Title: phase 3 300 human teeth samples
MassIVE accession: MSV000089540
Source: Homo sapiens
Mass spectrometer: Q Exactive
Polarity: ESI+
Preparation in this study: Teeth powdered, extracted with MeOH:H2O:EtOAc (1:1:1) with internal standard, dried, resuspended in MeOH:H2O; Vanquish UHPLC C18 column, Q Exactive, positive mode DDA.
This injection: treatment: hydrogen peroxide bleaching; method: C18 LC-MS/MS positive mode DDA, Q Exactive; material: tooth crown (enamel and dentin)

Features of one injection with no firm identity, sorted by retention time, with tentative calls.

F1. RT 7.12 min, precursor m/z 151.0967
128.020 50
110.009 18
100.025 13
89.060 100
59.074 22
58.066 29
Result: Likely Triethylene glycol, OCCOCCOCCO (C6H14O4, [M+H]+).

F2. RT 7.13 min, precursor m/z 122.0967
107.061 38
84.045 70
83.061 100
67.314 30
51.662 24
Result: Tentative composition C8H12N+. A better scan would help confirm this. Much of the strong signal is not assigned to this ion.

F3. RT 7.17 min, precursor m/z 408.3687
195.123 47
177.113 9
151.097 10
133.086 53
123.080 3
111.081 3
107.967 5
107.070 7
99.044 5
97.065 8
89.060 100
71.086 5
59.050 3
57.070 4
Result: [M+NH4]+ of C22H46O5; a weak lead is 2-[2-[2-(2-tetradecoxyethoxy)ethoxy]ethoxy]ethanol, CCCCCCCCCCCCCCOCCOCCOCCOCCO or something close to it. Likely class: Organooxygen compounds.
Candidates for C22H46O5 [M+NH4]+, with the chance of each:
  2-[2-[2-(2-tetradecoxyethoxy)ethoxy]ethoxy]ethanol, CCCCCCCCCCCCCCOCCOCCOCCOCCO: 0.63
  something else: 0.37

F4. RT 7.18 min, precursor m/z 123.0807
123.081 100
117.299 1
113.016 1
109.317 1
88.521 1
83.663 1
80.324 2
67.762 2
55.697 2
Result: Composition C8H11O+; not identified further. A better scan would help confirm this.

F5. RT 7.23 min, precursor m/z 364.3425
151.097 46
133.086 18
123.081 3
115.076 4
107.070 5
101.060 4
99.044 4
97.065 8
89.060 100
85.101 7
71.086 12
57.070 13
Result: [M+NH4]+ of C20H42O4; a weak lead is 2-[2-(2-tetradecoxyethoxy)ethoxy]ethanol, CCCCCCCCCCCCCCOCCOCCOCCO or something close to it. Likely class: Organooxygen compounds.
Candidates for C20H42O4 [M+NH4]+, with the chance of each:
  2-[2-(2-tetradecoxyethoxy)ethoxy]ethanol, CCCCCCCCCCCCCCOCCOCCOCCO: 0.58
  something else: 0.42

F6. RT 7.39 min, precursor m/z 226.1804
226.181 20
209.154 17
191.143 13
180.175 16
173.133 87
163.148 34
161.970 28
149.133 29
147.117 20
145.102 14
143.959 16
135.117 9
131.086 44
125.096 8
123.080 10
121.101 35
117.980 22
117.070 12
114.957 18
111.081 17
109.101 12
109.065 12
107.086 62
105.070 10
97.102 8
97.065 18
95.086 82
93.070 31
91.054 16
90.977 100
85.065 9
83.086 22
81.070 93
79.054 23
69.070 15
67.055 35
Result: Mass differences fit NH3 to 209.154, H2O + NH3 to 191.143, CH2O2 to 180.175. Composition C13H24NO2+; not identified further. A better scan would help confirm this.

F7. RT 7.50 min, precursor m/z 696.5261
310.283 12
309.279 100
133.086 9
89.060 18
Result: [M+NH4]+ of C36H70O11; a weak lead is CCCCCCCCC=CCCCCCCCC(=O)OCCOCCOCCOCCOCCOCCOCCOCCOCCO or something close to it. Likely class: Fatty Acyls.
Candidates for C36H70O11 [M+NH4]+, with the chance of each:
  CCCCCCCCC=CCCCCCCCC(=O)OCCOCCOCCOCCOCCOCCOCCOCCOCCO: 0.65
  something else: 0.35

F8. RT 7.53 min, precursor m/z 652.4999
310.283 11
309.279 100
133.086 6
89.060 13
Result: [M+NH4]+ of C34H66O10; a weak lead is CCCCCCCCC=CCCCCCCCC(=O)OCCOCCOCCOCCOCCOCCOCCOCCO or something close to it.
Candidates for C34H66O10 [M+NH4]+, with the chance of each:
  CCCCCCCCC=CCCCCCCCC(=O)OCCOCCOCCOCCOCCOCCOCCOCCO: 0.59
  something else: 0.41

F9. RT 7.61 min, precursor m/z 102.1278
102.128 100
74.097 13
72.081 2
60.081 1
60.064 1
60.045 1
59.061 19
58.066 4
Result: Mass differences fit C2H4 to 74.097. Composition C6H16N+; not identified further.

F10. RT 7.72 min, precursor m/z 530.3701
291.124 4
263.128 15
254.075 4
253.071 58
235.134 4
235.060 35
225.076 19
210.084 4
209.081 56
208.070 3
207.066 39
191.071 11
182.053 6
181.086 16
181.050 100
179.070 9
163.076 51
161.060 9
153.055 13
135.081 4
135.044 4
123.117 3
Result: Ion C28H52NO8+, likely [M+NH4]+ of C28H48O8; structure open.

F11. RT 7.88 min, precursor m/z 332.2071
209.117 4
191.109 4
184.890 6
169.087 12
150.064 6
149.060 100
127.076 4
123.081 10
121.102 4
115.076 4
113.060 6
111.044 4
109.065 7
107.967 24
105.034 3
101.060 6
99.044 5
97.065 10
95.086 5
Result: Ion C16H30NO6+, likely [M+NH4]+ of C16H26O6; structure open. A better scan would help confirm this.

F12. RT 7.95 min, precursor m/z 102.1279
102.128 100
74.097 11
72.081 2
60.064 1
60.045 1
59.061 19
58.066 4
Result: Mass differences fit C2H4 to 74.097. Composition C6H16N+; not identified further.

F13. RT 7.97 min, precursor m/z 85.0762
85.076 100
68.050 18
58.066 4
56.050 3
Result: Mass differences fit NH3 to 68.050, HCN to 58.066. Ion C4H9N2+, likely [M+H]+ of C4H8N2; structure open.
Candidates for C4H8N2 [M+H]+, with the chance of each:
  4-aminobutanenitrile, N#CCCCN: 0.06
  2-methylpropane-1,3-diimine, CC(C=N)C=N: 0.04
  something else: 0.90

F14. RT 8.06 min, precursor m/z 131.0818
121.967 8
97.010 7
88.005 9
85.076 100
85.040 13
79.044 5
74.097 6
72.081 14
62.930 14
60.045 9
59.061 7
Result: Mass differences fit CH2O2 to 85.076, C2H6O to 85.040. Ion C5H11N2O2+, likely [M+H]+ of C5H10N2O2; structure open.
Candidates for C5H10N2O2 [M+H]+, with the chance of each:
  O=C(O)C1CCCNN1: 0.20
  1-amino-l-proline, NN1CCCC1C(=O)O: 0.06
  piperazine-2-carboxylic acid, O=C(O)C1CNCCN1: 0.05
  something else: 0.69

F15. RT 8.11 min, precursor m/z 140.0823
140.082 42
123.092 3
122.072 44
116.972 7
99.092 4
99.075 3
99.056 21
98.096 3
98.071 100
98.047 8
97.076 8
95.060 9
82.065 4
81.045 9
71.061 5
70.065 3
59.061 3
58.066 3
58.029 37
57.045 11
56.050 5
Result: Mass differences fit H2O to 122.072, C2H2O to 98.071. Ion C6H10N3O+, likely [M+H]+ of C6H9N3O; structure open.
